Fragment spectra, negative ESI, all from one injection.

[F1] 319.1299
Very strong, above 60% of base peak: m/z 257.1291 [C15H17N2O2- loss of CH2O3]
Medium, 5-25%: m/z 136.0761 [C8H10NO- loss of C8H9NO4], 138.0554 [C7H8NO2- loss of C9H11NO3], 161.0713 [C9H9N2O- loss of C7H10O4], 203.0948, 214.1230 [C14H16NO- loss of C2H3NO4], 228.0900, 242.1056, 258.1327
Weak, below 5%: m/z 95.0493, 96.9591, 152.0710 [C8H10NO2- loss of C8H9NO3], 232.1339 [C14H18NO2- loss of C2HNO3], 274.0339
-> Likely formula C16H20N2O5 ([M-H]-, ion C16H19N2O5-). Estimated probability 0.71. Collision energy 30.

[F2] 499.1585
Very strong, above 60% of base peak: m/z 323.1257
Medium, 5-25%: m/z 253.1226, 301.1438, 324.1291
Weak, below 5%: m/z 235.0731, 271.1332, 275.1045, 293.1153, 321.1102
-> Mass differences fit C6H8O6 to 323.1257. Tentative formulas, best first: C21H27N2O12-, score 0.21. Collision energy 50.

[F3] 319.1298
Very strong, above 60% of base peak: m/z 257.1291 [C15H17N2O2- loss of CH2O3]
Medium, 5-25%: m/z 136.0759 [C8H10NO- loss of C8H9NO4], 138.0552 [C7H8NO2- loss of C9H11NO3], 258.1326
Weak, below 5%: m/z 96.9591, 152.0711 [C8H10NO2- loss of C8H9NO3], 161.0712 [C9H9N2O- loss of C7H10O4], 174.9551, 203.0943, 214.1228, 228.0900, 232.1337 [C14H18NO2- loss of C2HNO3], 242.1054
-> Likely formula C16H20N2O5 ([M-H]-, ion C16H19N2O5-). Estimated probability 0.72. Collision energy 25.

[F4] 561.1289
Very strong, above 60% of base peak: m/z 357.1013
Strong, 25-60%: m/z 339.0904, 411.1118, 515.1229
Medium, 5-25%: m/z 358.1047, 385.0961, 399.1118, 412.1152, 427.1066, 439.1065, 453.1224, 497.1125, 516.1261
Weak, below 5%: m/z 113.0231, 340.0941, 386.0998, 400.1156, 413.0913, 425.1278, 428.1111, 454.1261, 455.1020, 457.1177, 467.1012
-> Mass differences fit CH2O2 to 515.1229, C6H8O6 to 385.0961. Collision energy 30.

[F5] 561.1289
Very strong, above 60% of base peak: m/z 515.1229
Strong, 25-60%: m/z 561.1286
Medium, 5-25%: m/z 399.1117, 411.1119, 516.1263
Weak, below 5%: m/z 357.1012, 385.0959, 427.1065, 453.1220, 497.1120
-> Mass differences fit CH2O2 to 515.1229. Tentative formulas, best first: C26H25O14-, score 0.58. Collision energy 20.

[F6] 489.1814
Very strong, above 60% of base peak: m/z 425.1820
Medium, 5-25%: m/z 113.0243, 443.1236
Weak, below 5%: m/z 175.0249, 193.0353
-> By mass alone: 113.0243 C5H5O3-. Tentative formulas, best first: C24H30N2O7P-, score 0.16. Collision energy 25.

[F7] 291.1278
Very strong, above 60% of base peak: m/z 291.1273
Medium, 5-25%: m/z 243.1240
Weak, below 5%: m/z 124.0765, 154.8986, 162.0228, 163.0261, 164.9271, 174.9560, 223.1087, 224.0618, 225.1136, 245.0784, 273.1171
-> Mass differences fit H2O to 273.1171, CH4S to 243.1240. Collision energy 15.

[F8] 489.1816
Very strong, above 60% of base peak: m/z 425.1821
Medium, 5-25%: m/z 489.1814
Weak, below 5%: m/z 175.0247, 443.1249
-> Tentative formulas, best first: C24H30N2O7P-, score 0.10. Collision energy 10.

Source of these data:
Species named by the depositors: Homo sapiens
Project: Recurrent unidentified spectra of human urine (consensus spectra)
